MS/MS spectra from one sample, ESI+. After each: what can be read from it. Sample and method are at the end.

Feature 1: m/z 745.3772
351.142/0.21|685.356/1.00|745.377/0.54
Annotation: Likely Arvenin II, CC(=O)OC(C)(C)CCC(=O)C(C)(O)C1C(O)CC2(C)C3CC=C4C(CC(OC5OC(CO)C(O)C(O)C5O)C(=O)C4(C)C)C3(C)C(=O)CC12C or a close isomer (C38H58O13, [M+Na]+). Likely class: Steroids and steroid derivatives. (p = 0.79). tR 3.8 min.
Fragment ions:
745.377 C38H58NaO13+ (precursor)
685.356 C36H54NaO11+ loss of C2H4O2
351.142 C16H24NaO7+
Ranked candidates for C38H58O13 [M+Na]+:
Arvenin II, CC(=O)OC(C)(C)CCC(=O)C(C)(O)C1C(O)CC2(C)C3CC=C4C(CC(OC5OC(CO)C(O)C(O)C5O)C(=O)C4(C)C)C3(C)C(=O)CC12C: 0.45
none of these: 0.55

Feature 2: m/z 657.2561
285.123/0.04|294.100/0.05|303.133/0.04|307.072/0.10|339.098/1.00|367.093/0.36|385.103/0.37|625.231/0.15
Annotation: Best ion formula, uncertain: C35H37N4O9+. Likely class: Tetrapyrroles and derivatives. (p = 0.77). tR 3.8 min.
Fragment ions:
625.231 C34H33N4O8+ loss of CH4O
385.103 C19H17N2O7+
367.093 C19H15N2O6+
339.098 C18H15N2O5+
307.072 C17H11N2O4+

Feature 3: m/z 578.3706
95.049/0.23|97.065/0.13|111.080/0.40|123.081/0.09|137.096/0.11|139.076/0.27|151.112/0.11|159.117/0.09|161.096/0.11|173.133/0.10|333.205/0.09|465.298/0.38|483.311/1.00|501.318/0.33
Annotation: Likely Cucurbitacin q1, CC(=O)OC(C)(C)C=CC(=O)C(C)(O)C1C(O)CC2(C)C3CC=C4C(CC(O)C(O)C4(C)C)C3(C)C(=O)CC12C or a close isomer (C32H48O8, [M+NH4]+). Likely class: Steroids and steroid derivatives. (p = 0.80). tR 4.0 min.
Fragment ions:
483.311 C30H43O5+ loss of C2H9NO3
173.133 C13H17+
161.096 C11H13O+
159.117 C12H15+
151.112 C10H15O+
139.076 C8H11O2+
137.096 C9H13O+
123.081 C8H11O+
111.080 C7H11O+
97.065 C6H9O+
95.049 C6H7O+
Ranked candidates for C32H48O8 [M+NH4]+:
Cucurbitacin c, CC(=O)OC(C)(C)C=CC(=O)C(C)(O)C1C(O)CC2(C)C3CC=C4C(CCC(O)C4(C)C)C3(CO)C(=O)CC12C: 0.27
Cucurbitacin q1, CC(=O)OC(C)(C)C=CC(=O)C(C)(O)C1C(O)CC2(C)C3CC=C4C(CC(O)C(O)C4(C)C)C3(C)C(=O)CC12C: 0.25
CC(=O)OC(C)(C)C=CC(=O)C(C)(O)C1C(O)CC2(C)C3CC=C(C(C)C)C(CC(=O)CO)C3(C)C(=O)CC12C: 0.03
none of these: 0.45

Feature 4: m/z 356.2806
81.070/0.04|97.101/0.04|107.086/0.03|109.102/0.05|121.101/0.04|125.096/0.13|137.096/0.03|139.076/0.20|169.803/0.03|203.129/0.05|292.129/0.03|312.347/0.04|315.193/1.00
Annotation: Best ion formula, uncertain: C20H38NO4+. Much of the strong signal is not assigned to this ion. tR 5.1 min.

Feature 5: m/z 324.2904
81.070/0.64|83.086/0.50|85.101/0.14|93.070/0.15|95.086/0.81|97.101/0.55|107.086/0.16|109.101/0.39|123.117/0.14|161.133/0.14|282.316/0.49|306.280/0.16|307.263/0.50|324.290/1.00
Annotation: Probably NAE 18:2, C20H37NO2, as [M+H]+. (p = 0.76). tR 5.4 min.
Fragment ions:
324.290 C20H38NO2+ (precursor)
307.263 C20H35O2+ loss of NH3
306.280 C20H36NO+ loss of H2O
161.133 C12H17+ loss of C8H21NO2
123.117 C9H15+
109.101 C8H13+
107.086 C8H11+
97.101 C7H13+
95.086 C7H11+
93.070 C7H9+
85.101 C6H13+
83.086 C6H11+
81.070 C6H9+

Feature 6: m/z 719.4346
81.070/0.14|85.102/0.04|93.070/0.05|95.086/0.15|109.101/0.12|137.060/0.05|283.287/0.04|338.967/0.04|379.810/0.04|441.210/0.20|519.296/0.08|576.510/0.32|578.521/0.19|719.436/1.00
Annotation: Small ions: 137.060 C8H9O2+, 109.101 C8H13+, 95.086 C7H11+, 93.070 C7H9+, 85.102 C6H13+, 81.070 C6H9+. tR 5.4 min.

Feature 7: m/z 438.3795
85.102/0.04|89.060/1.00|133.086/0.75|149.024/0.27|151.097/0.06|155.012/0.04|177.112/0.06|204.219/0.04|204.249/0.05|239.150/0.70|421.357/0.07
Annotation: Likely formula C23H48O6 ([M+NH4]+, ion C23H52NO6+). Likely class: Organooxygen compounds. (p = 0.88). tR 5.6 min.
Fragment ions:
239.150 C10H23O6+ loss of C13H29N
151.097 C6H15O4+
Ranked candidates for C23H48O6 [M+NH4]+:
2-[2-[2-[2-(2-tridecoxyethoxy)ethoxy]ethoxy]ethoxy]ethanol, CCCCCCCCCCCCCOCCOCCOCCOCCOCCO: 0.13
CCCCCCCCCCCC(C)OCCOCCOCCOCCOCCO (in silico): 0.08
CCCCCCCC(CCCCC)OCCOCCOCCOCCOCCO: 0.03
none of these: 0.76

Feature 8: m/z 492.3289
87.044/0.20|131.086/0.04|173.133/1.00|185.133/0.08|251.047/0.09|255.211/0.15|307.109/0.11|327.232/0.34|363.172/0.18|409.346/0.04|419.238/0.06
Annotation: Small ions: 173.133 C13H17+, 87.044 C4H7O2+. tR 5.6 min.

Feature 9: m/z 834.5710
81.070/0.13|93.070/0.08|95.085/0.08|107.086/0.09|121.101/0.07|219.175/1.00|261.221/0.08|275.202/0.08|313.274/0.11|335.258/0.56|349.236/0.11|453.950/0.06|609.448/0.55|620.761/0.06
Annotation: Small ions: 121.101 C9H13+, 107.086 C8H11+, 95.085 C7H11+, 93.070 C7H9+, 81.070 C6H9+. tR 5.8 min.

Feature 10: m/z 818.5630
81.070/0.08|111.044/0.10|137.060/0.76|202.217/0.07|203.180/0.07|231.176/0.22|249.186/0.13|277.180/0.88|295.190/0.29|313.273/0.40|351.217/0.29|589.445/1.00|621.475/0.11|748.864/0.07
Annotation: Small ions: 111.044 C6H7O2+, 81.070 C6H9+. tR 5.9 min.

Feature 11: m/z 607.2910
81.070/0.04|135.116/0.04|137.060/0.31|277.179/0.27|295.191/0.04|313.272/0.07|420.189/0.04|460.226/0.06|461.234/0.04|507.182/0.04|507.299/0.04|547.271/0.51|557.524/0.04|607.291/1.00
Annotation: Best ion formula, uncertain: C36H39N4O5+. Likely class: Tetrapyrroles and derivatives. (p = 0.50). tR 6.0 min.
Fragment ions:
607.291 C36H39N4O5+ (precursor)
547.271 C34H35N4O3+ loss of C2H4O2
461.234 C30H29N4O+ loss of C6H10O4
295.191 C17H27O4+
277.179 C15H23N3O2+•
137.060 C8H9O2+
135.116 C10H15+
81.070 C6H9+
Ranked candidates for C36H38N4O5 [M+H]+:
C=CC1=C(C)c2cc3nc(c4c5[nH]c(cc6[nH]c(cc1n2)c(C)c6CC)c(C)c5C(=O)OC(=O)C4)C(CCCOC(C)=O)C3C: 0.11
CCC1=C(C)C2=NC1=CC1=NC3=C(CC(=O)C3=C1C)C1=NC(=CC3=NC(=C2)C(C(C)OC(C)=O)=C3C)C(C)C1CCC(=O)OC (in silico): 0.05
C=Cc1c(C)c2cc3nc(c4c5[nH]c(cc6nc(cc1[nH]2)C(C)=C6CC)c(C)c5=C(O)C4C(=O)OC)C(CCC(=O)OC)C=3C: 0.05
none of these: 0.79

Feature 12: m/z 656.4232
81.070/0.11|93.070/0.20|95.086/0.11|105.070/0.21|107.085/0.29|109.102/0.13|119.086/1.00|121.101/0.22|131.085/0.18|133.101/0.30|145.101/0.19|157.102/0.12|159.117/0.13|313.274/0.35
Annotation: Candidate ion formulas, none certain: C31H62NO13+, score 0.82. If right, neutral C31H58O13, [M+NH4]+. Under C31H62NO13+: main product ions: 313.274 C19H37O3+, 159.117 C12H15+, 157.102 C12H13+, 145.101 C11H13+, 133.101 C10H13+, 131.085 C10H11+, 121.101 C9H13+, 119.086 C9H11+, 109.102 C8H13+, 107.085 C8H11+, 105.070 C8H9+, 95.086 C7H11+, 93.070 C7H9+, 81.070 C6H9+. tR 6.0 min.

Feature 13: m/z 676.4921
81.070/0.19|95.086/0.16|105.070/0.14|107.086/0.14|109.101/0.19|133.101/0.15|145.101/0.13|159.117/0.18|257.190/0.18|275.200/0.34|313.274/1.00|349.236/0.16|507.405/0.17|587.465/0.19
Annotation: Small ions: 159.117 C12H15+, 145.101 C11H13+, 133.101 C10H13+, 109.101 C8H13+, 107.086 C8H11+, 105.070 C8H9+, 95.086 C7H11+, 81.070 C6H9+. tR 6.0 min.

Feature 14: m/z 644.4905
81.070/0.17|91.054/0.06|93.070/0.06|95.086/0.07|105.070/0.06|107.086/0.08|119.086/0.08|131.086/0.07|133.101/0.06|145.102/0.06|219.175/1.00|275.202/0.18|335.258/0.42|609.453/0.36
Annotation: Likely formula C39H62O6 ([M+NH4]+, ion C39H66NO6+). (p = 0.79). tR 6.0 min.
Fragment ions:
609.453 C39H61O5+ loss of H2O + NH3
335.258 C21H35O3+
275.202 C18H27O2+
219.175 C15H23O+
145.102 C11H13+
133.101 C10H13+
131.086 C10H11+
119.086 C9H11+
107.086 C8H11+
105.070 C8H9+
95.086 C7H11+
93.070 C7H9+
91.054 C7H7+
81.070 C6H9+
Ranked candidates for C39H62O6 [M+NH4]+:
CCC=CCC=CCC=CCCCCCCCC(=O)OCC(CO)OC(=O)CCCCCCCC1C=CC(=O)C1CC=CCC (in silico): 0.05
CCC=CCC=CCC=CCCCCCCCC(=O)OC(CO)COC(=O)CCCCCCCC1C=CC(=O)C1CC=CCC (in silico): 0.04
CCC=CCC=CCC=CCCCCCCCC(=O)OCC(O)COC(=O)CCCCCCCC1C=CC(=O)C1CC=CCC (in silico): 0.03
none of these: 0.88

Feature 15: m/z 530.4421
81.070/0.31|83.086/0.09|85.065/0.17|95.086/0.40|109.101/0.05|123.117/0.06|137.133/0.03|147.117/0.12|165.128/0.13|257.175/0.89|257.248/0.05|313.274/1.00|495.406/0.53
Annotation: Best ion formula, uncertain: C30H60NO6+. tR 6.1 min.
Fragment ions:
495.406 C30H55O5+ loss of H2O + NH3
313.274 C19H37O3+
257.248 C16H33O2+
257.175 C14H25O4+
165.128 C11H17O+
147.117 C11H15+
123.117 C9H15+
109.101 C8H13+
95.086 C7H11+
85.065 C5H9O+
83.086 C6H11+
81.070 C6H9+

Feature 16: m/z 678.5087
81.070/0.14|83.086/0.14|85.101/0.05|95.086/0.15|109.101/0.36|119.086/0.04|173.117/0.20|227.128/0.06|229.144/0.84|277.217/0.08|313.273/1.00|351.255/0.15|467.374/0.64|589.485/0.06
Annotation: Candidate ion formulas, none certain: C36H73NO8P+, score 0.77; C43H68NO5+, score 0.13. If right, neutral C36H72NO8P, [M+H]+. Under C36H73NO8P+: fragments: 467.374 C28H51O5+, 351.255 C21H35O4+, 313.273 C19H37O3+, 277.217 C18H29O2+, 229.144 C12H21O4+, 227.128 C12H19O4+, 173.117 C9H17O3+, 119.086 C9H11+, 109.101 C8H13+, 95.086 C7H11+, 85.101 C6H13+, 83.086 C6H11+, 81.070 C6H9+. tR 6.1 min.

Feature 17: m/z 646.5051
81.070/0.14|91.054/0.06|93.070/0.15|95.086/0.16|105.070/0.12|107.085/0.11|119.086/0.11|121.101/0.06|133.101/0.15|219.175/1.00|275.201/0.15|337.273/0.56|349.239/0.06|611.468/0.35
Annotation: Best ion formula, uncertain: C39H68NO6+. tR 6.2 min.
Fragment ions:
611.468 C39H63O5+ loss of H2O + NH3
337.273 C21H37O3+
275.201 C18H27O2+
219.175 C15H23O+
133.101 C10H13+
121.101 C9H13+
119.086 C9H11+
107.085 C8H11+
105.070 C8H9+
95.086 C7H11+
93.070 C7H9+
91.054 C7H7+
81.070 C6H9+

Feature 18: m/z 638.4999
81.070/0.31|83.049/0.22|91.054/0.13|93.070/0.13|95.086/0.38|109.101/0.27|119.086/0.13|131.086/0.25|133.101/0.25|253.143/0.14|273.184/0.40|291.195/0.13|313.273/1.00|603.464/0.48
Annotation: Best ion formula, uncertain: C37H68NO7+. tR 6.2 min.
Fragment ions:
603.464 C37H63O6+ loss of H2O + NH3
313.273 C19H37O3+
291.195 C18H27O3+
133.101 C10H13+
131.086 C10H11+
119.086 C9H11+
109.101 C8H13+
95.086 C7H11+
93.070 C7H9+
91.054 C7H7+
83.049 C5H7O+
81.070 C6H9+

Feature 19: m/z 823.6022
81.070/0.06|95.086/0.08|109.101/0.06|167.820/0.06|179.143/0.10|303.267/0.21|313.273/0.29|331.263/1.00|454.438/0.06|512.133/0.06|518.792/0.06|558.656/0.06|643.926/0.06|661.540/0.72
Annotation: Small ions: 109.101 C8H13+, 95.086 C7H11+, 81.070 C6H9+. tR 6.4 min.

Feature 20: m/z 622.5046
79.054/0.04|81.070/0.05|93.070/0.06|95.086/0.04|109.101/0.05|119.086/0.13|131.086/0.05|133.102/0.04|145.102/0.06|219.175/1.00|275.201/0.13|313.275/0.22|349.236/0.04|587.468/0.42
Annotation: Best ion formula, uncertain: C37H68NO6+. tR 6.5 min.
Fragment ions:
587.468 C37H63O5+ loss of H2O + NH3
313.275 C19H37O3+
275.201 C18H27O2+
219.175 C15H23O+
145.102 C11H13+
133.102 C10H13+
131.086 C10H11+
119.086 C9H11+
109.101 C8H13+
95.086 C7H11+
93.070 C7H9+
81.070 C6H9+
79.054 C6H7+

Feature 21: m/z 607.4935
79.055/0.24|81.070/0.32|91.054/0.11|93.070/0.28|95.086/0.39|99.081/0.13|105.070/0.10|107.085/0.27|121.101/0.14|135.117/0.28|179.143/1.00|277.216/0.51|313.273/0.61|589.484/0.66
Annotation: Best ion formula, uncertain: C37H67O6+. tR 6.7 min.
Fragment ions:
589.484 C37H65O5+ loss of H2O
313.273 C19H37O3+
277.216 C18H29O2+
179.143 C12H19O+
135.117 C10H15+
121.101 C9H13+
107.085 C8H11+
105.070 C8H9+
99.081 C6H11O+
95.086 C7H11+
93.070 C7H9+
91.054 C7H7+
81.070 C6H9+
79.055 C6H7+

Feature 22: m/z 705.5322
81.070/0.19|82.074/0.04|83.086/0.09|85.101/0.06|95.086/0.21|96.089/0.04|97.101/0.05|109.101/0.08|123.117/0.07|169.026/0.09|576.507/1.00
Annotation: Small ions: 123.117 C9H15+, 109.101 C8H13+, 97.101 C7H13+, 95.086 C7H11+, 85.101 C6H13+, 83.086 C6H11+, 81.070 C6H9+. tR 6.9 min.

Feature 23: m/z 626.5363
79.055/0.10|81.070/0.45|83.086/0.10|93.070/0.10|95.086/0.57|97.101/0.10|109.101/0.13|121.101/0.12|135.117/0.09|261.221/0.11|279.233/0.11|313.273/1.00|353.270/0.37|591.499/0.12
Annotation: The ion is C37H72NO6+. Likely class: Glycerolipids. (p = 1.00). tR 7.0 min.
Fragment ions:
591.499 C37H67O5+ loss of H2O + NH3
353.270 C21H37O4+
279.233 C18H31O2+
261.221 C18H29O+
135.117 C10H15+
121.101 C9H13+
109.101 C8H13+
97.101 C7H13+
95.086 C7H11+
93.070 C7H9+
83.086 C6H11+
81.070 C6H9+
79.055 C6H7+

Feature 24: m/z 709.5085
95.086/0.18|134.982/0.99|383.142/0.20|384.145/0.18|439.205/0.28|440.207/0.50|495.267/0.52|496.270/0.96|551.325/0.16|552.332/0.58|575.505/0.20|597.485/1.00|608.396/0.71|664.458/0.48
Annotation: Small ions: 95.086 C7H11+. tR 7.6 min.

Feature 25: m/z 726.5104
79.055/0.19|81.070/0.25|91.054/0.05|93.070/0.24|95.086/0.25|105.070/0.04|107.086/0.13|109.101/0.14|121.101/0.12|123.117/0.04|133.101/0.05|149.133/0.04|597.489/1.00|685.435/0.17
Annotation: Tentatively CCC=CCC=CCC=CCCCCCCCC(=O)OC(COC(=O)CCCCCCCC=CCC=CCCCCC)COP(=O)(O)OC or a related isomer (C40H69O8P, [M+NH4]+). Likely class: Glycerophospholipids. (p = 0.66). tR 7.6 min.
Fragment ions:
597.489 C39H65O4+ loss of CH8NO4P
133.101 C10H13+
121.101 C9H13+
109.101 C8H13+
107.086 C8H11+
95.086 C7H11+
93.070 C7H9+
91.054 C7H7+
81.070 C6H9+
79.055 C6H7+
Ranked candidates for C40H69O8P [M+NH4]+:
CCC=CCC=CCC=CCCCCCCCC(=O)OC(COC(=O)CCCCCCCC=CCC=CCCCCC)COP(=O)(O)OC: 0.66
CCC=CCC=CCC=CCCCCCCCCCC(=O)OC(COC(=O)CCCCCCCC=CCC=CCCC)COP(=O)(O)OC: 0.04
none of these: 0.30

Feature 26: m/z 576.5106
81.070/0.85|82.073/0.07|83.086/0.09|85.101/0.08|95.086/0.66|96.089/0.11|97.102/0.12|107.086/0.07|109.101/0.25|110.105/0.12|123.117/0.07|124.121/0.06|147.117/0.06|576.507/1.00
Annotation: Small ions: 147.117 C11H15+, 123.117 C9H15+, 109.101 C8H13+, 107.086 C8H11+, 97.102 C7H13+, 95.086 C7H11+, 85.101 C6H13+, 83.086 C6H11+, 81.070 C6H9+. tR 7.7 min.

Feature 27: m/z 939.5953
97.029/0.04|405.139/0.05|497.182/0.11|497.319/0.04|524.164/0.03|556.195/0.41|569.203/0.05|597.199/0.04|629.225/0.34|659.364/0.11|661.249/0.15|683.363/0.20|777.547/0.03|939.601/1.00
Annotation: Small ions: 97.029 C5H5O2+. tR 7.7 min.

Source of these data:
Species: Cucumis melo
Mass spectrometer: Q Exactive
Sample: material: stem 5; treatment: Bacillus FZB42
Data set: bacterized plants
Tags: Bacterized plants
